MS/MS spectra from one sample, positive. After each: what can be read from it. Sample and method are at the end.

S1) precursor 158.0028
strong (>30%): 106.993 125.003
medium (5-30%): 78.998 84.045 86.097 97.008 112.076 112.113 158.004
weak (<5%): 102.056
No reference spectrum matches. Formula: undetermined. Observed at 532 s.

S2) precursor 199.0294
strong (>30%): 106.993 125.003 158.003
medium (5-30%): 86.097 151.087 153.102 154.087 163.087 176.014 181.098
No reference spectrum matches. Formula: undetermined. Observed at 533 s.

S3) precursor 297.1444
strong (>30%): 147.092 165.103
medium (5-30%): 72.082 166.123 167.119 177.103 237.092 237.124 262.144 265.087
C14H21N2O5+; most likely C14H20N2O5 as [M+H]+. No structure assigned. Observed at 532 s.
Assigned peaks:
  72.082 C4H10N+
  147.092 C9H11N2+ (C5H10O5 lost)
  165.103 C9H13N2O+ (C5H8O4 lost)
  166.123 C10H16NO+ (C4H5NO4 lost)
  167.119 C9H15N2O+ (C5H6O4 lost)
  177.103 C10H13N2O+ (C4H8O4 lost)
  237.124 C12H17N2O3+ (C2H4O2 lost)

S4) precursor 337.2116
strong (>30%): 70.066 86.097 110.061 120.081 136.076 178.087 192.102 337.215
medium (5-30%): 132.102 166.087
Tentative composition C18H29N2O4+. Observed at 532 s.
Assigned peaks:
  70.066 C4H8N+
  86.097 C5H12N+
  110.061 C6H8NO+
  120.081 C8H10N+
  132.102 C6H14NO2+
  136.076 C8H10NO+
  166.087 C9H12NO2+ (C9H17NO2 lost)
  178.087 C10H12NO2+ (C8H17NO2 lost)
  192.102 C11H14NO2+ (C7H15NO2 lost)
  337.215 C18H29N2O4+ precursor

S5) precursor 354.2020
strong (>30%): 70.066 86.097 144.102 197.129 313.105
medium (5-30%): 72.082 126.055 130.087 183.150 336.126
Tentative composition C17H28N3O5+. The call may need more than this one scan. Observed at 531 s.
Assigned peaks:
  70.066 C4H8N+
  72.082 C4H10N+
  86.097 C5H12N+
  126.055 C6H8NO2+
  130.087 C6H12NO2+
  144.102 C7H14NO2+
  183.150 C10H19N2O+ (C7H9NO4 lost)
  197.129 C10H17N2O2+ (C7H11NO3 lost)

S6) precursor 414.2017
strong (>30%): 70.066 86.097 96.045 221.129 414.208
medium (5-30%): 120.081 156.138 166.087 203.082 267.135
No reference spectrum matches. Candidate ion formulas, none certain: C22H28N3O5+ (80% of fragment height). By mass alone: 166.087 C9H12NO2+, 120.081 C8H10N+, 96.045 C5H6NO+, 86.097 C5H12N+, 70.066 C4H8N+. Observed at 534 s.

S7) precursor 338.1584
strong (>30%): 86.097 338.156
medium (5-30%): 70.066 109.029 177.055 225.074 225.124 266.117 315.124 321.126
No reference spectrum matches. Formula: undetermined. By mass alone: 109.029 C6H5O2+, 86.097 C5H12N+, 70.066 C4H8N+. Observed at 534 s.

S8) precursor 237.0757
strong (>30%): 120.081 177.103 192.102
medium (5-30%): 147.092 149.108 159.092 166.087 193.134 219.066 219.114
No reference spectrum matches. Formula: undetermined. Neutral losses: H2O to 219.066. Observed at 532 s.

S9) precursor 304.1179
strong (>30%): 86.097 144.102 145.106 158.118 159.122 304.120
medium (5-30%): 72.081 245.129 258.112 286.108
Tentative composition C16H18NO5+. This scan alone may not settle the call. Observed at 531 s.

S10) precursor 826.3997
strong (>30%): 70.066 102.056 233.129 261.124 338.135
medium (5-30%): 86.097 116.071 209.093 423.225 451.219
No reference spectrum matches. Formula: undetermined. By mass alone: 116.071 C5H10NO2+, 102.056 C4H8NO2+, 86.097 C5H12N+, 70.066 C4H8N+. Observed at 533 s.

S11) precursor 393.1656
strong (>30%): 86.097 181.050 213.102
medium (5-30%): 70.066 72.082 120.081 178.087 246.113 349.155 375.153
Tentative composition C19H25N2O7+. Observed at 534 s.
Assigned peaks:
  70.066 C4H8N+
  72.082 C4H10N+
  86.097 C5H12N+
  120.081 C8H10N+
  178.087 C10H12NO2+
  181.050 C9H9O4+
  213.102 C13H13N2O+ (C6H12O6 lost)
  246.113 C14H16NO3+ (C5H9NO4 lost)

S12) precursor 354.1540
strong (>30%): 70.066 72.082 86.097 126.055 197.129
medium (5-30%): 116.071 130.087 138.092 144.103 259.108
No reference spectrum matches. Formula: undetermined. By mass alone: 144.103 C7H14NO2+, 138.092 C8H12NO+, 130.087 C6H12NO2+, 126.055 C6H8NO2+, 116.071 C5H10NO2+, 86.097 C5H12N+, 72.082 C4H10N+, 70.066 C4H8N+. Observed at 534 s.

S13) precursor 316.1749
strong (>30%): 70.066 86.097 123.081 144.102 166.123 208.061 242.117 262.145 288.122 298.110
Tentative composition C15H26NO6+. Another ion of the same compound would help confirm this. Observed at 533 s.
Assigned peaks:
  70.066 C4H8N+
  86.097 C5H12N+
  123.081 C8H11O+ (C7H15NO5 lost)
  144.102 C7H14NO2+ (C8H12O4 lost)
  166.123 C10H16NO+ (C5H10O5 lost)
  242.117 C12H18O5+•
  262.145 C15H20NO3+ (3 H2O lost)

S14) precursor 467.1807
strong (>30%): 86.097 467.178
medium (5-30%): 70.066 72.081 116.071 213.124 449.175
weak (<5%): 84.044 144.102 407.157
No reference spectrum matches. Formula: undetermined. By mass alone: 116.071 C5H10NO2+, 86.097 C5H12N+, 84.044 C4H6NO+, 72.081 C4H10N+. Observed at 535 s.

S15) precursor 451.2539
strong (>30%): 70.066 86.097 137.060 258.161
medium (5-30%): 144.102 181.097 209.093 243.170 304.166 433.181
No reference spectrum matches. Formula: undetermined. By mass alone: 144.102 C7H14NO2+, 137.060 C8H9O2+, 86.097 C5H12N+, 70.066 C4H8N+. Observed at 535 s.

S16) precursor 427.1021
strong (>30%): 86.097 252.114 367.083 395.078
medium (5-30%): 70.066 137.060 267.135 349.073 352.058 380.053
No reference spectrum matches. Formula: undetermined. Neutral losses: CH4O to 395.078, C2H4O2 to 367.083. By mass alone: 86.097 C5H12N+, 70.066 C4H8N+. Observed at 535 s.

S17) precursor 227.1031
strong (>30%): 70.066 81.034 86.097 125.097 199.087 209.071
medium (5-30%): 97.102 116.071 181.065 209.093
Tentative composition C10H15N2O4+. Possibly formed in the source. Observed at 534 s.
Assigned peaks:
  70.066 C4H8N+ (C6H7NO4 lost)
  81.034 C5H5O+ (C5H10N2O3 lost)
  86.097 C5H12N+ (C5H3NO4 lost)
  97.102 C7H13+ (C3H2N2O4 lost)
  116.071 C5H10NO2+ (C5H5NO2 lost)
  125.097 C8H13O+ (C2H2N2O3 lost)
  209.093 C10H13N2O3+ (H2O lost)

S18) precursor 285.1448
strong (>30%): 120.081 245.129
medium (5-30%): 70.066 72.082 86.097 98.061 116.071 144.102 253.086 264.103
Tentative composition C13H21N2O5+. Another ion of the same compound would help confirm this. Observed at 531 s.

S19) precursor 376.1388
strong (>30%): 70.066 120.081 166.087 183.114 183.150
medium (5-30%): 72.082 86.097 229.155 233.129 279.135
C19H22NO7+; most likely C19H21NO7 as [M+H]+. No structure assigned. Observed at 533 s.
Assigned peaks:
  70.066 C4H8N+
  72.082 C4H10N+
  86.097 C5H12N+
  120.081 C8H10N+
  166.087 C9H12NO2+

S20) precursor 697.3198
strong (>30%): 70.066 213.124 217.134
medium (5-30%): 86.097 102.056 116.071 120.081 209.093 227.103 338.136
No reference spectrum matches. Formula: undetermined. By mass alone: 120.081 C8H10N+, 116.071 C5H10NO2+, 102.056 C4H8NO2+, 86.097 C5H12N+, 70.066 C4H8N+. Observed at 532 s.

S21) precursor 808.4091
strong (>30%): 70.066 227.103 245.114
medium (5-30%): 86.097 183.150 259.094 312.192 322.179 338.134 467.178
C37H58N7O13+; most likely C37H57N7O13 as [M+H]+. No structure assigned. Observed at 534 s.
Assigned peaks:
  70.066 C4H8N+
  86.097 C5H12N+
  183.150 C10H19N2O+
  227.103 C10H15N2O4+
  245.114 C10H17N2O5+
  259.094 C10H15N2O6+
  312.192 C13H24N6O3+•
  322.179 C17H20N7+

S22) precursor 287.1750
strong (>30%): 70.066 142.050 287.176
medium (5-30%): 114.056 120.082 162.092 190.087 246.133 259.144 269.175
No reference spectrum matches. Formula: undetermined. Neutral losses: C2H4 to 259.144. By mass alone: 120.082 C8H10N+, 114.056 C5H8NO2+, 70.066 C4H8N+. Observed at 533 s.

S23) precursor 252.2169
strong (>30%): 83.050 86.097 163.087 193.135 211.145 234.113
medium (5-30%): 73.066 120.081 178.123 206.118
Tentative composition C12H30NO4+. The call may need more than this one scan. Observed at 532 s.

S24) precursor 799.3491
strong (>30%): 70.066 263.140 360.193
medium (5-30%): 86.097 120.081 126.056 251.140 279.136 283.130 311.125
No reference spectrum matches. Formula: undetermined. By mass alone: 126.056 C6H8NO2+, 120.081 C8H10N+, 86.097 C5H12N+. Observed at 535 s.

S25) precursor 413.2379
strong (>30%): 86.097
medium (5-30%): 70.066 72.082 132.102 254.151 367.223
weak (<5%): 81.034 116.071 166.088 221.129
C19H33N4O6+; most likely C19H32N4O6 as [M+H]+. No structure assigned. Observed at 533 s.
Assigned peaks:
  70.066 C4H8N+
  72.082 C4H10N+
  81.034 C5H5O+
  86.097 C5H12N+
  116.071 C5H10NO2+
  132.102 C6H14NO2+
  166.088 C9H12NO2+
  254.151 C12H20N3O3+ (C7H13NO3 lost)

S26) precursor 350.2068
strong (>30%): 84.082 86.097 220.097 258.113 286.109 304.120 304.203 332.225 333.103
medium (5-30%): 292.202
Tentative composition C18H28N3O4+. Observed at 532 s.
Assigned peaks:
  84.082 C5H10N+
  86.097 C5H12N+
  220.097 C12H14NO3+ (C6H14N2O lost)
  258.113 C15H16NO3+ (C3H12N2O lost)
  292.202 C16H26N3O2+ (C2H2O2 lost)
  304.203 C17H26N3O2+ (CH2O2 lost)

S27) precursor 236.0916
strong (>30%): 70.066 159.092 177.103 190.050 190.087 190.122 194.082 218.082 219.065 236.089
Ion formula C12H14NO4+; adduct and structure open. Observed at 534 s.
Assigned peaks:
  70.066 C4H8N+ (C8H6O4 lost)
  190.050 C10H8NO3+ (C2H6O lost)
  190.087 C11H12NO2+ (CH2O2 lost)
  194.082 C10H12NO3+ (C2H2O lost)
  218.082 C12H12NO3+ (H2O lost)
  219.065 C12H11O4+ (NH3 lost)

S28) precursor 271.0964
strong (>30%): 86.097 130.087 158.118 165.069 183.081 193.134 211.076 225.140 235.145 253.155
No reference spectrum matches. Formula: undetermined. Neutral losses: C2H4O2 to 211.076. By mass alone: 130.087 C6H12NO2+, 86.097 C5H12N+. Observed at 534 s.

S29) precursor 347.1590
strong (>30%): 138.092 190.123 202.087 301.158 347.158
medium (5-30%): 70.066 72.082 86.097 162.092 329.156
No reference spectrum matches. Formula: undetermined. By mass alone: 138.092 C8H12NO+, 86.097 C5H12N+, 72.082 C4H10N+, 70.066 C4H8N+. Observed at 534 s.

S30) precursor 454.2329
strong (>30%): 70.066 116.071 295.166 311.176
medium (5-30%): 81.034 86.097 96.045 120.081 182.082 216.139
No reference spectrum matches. Formula: undetermined. By mass alone: 120.081 C8H10N+, 116.071 C5H10NO2+, 96.045 C5H6NO+, 81.034 C5H5O+. Observed at 535 s.

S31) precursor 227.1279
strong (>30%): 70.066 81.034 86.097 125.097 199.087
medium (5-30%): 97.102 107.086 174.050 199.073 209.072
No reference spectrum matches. Formula: undetermined. By mass alone: 125.097 C8H13O+, 107.086 C8H11+, 97.102 C7H13+, 86.097 C5H12N+, 81.034 C5H5O+, 70.066 C4H8N+. Observed at 532 s.

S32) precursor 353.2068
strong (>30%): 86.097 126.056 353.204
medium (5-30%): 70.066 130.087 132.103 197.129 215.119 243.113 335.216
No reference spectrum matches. Candidate ion formulas, none certain: C18H29N2O5+ (66% of fragment height). By mass alone: 132.103 C6H14NO2+, 130.087 C6H12NO2+, 126.056 C6H8NO2+, 86.097 C5H12N+. Observed at 534 s.

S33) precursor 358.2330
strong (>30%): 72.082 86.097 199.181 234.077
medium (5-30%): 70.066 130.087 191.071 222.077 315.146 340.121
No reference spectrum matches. Formula: undetermined. By mass alone: 130.087 C6H12NO2+, 86.097 C5H12N+, 72.082 C4H10N+, 70.066 C4H8N+. Observed at 533 s.

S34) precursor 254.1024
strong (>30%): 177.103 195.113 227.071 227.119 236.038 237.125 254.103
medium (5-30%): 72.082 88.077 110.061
Tentative composition C12H16NO5+. Another ion of the same compound would help confirm this. Observed at 531 s.

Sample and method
Source given for the study: cereal vinegar sediment (food)
Instrument: Q Exactive HF-X
Study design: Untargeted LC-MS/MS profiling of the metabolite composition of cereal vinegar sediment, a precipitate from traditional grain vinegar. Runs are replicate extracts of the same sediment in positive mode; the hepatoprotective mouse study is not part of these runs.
Material: cereal vinegar sediment
Extract: 80% methanol
Method: positive mode, HSS T3, Q Exactive HF-X
Title: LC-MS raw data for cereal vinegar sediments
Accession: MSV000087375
